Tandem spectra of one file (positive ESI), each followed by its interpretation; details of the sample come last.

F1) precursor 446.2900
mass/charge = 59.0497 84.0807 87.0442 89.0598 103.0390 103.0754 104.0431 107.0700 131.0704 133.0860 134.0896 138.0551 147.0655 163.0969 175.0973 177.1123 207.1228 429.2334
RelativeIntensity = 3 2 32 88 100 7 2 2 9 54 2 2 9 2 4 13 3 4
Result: Low-mass fragments fit 147.0655 C6H11O4+, 133.0860 C6H13O3+, 131.0704 C6H11O3+, 103.0754 C5H11O2+, 103.0390 C4H7O3+, 89.0598 C4H9O2+, 87.0442 C4H7O2+. Often a marker: 133.0860 (polyethylene glycol unit), 89.0598 (polyethylene glycol unit); isomers are possible. Formula: undetermined. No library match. Retention time: 2.6 min.

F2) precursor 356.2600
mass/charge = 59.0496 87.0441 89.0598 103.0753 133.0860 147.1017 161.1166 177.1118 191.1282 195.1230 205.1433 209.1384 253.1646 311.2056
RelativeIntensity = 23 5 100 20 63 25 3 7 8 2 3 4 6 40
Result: Low-mass fragments fit 147.1017 C7H15O3+, 133.0860 C6H13O3+, 103.0753 C5H11O2+, 89.0598 C4H9O2+, 87.0441 C4H7O2+, 59.0496 C3H7O+. Often a marker: 133.0860 (polyethylene glycol unit), 89.0598 (polyethylene glycol unit); isomers are possible. Formula: undetermined. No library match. Retention time: 2.6 min.

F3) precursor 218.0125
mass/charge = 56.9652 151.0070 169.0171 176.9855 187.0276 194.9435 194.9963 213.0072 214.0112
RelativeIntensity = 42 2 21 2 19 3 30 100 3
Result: Reads as metal adduct ion. Estimated probability 0.81. Retention time: 3.0 min.

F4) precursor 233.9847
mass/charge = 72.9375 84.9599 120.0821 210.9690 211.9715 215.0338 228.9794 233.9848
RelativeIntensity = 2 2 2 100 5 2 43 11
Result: Reads as inorganic or metal-containing ion. Estimated probability 0.80. Retention time: 3.0 min.

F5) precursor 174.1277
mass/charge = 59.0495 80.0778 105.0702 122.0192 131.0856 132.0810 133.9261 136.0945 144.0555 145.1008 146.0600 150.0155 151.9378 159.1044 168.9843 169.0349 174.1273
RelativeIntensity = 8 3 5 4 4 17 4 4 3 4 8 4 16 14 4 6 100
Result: C12H16N+; most likely C12H15N as [M+H]+. No structure assigned. Retention time: 2.9 min.

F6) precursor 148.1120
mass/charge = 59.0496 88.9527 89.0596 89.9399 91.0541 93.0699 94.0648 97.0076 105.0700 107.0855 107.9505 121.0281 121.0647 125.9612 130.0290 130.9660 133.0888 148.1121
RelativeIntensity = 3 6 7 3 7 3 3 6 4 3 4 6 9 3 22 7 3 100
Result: Tentative composition C10H14N+. Retention time: 2.7 min.

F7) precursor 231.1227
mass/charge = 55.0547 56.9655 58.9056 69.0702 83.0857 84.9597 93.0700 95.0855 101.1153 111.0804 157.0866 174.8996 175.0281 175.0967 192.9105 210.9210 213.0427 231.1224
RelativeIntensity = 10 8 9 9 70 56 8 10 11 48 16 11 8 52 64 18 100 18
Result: The ion is C11H19O5+. This scan alone may not settle the call. Retention time: 2.7 min.

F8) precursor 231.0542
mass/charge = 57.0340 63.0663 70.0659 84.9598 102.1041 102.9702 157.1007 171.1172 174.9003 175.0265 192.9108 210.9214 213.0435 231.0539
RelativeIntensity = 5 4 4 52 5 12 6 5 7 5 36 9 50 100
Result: Precursor loses H2O to 213.0435. Low-mass fragments fit 57.0340 C3H5O+. Formula: undetermined. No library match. Retention time: 2.7 min.

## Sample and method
Source: Homo sapiens
MS platform: Q Exactive
Preparation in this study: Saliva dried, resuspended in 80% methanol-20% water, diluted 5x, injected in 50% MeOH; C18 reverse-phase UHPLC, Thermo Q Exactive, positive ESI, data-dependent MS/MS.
Sample metadata: material: saliva; extract: 80% methanol; time: waking
Study: SEED - Saliva Dataset
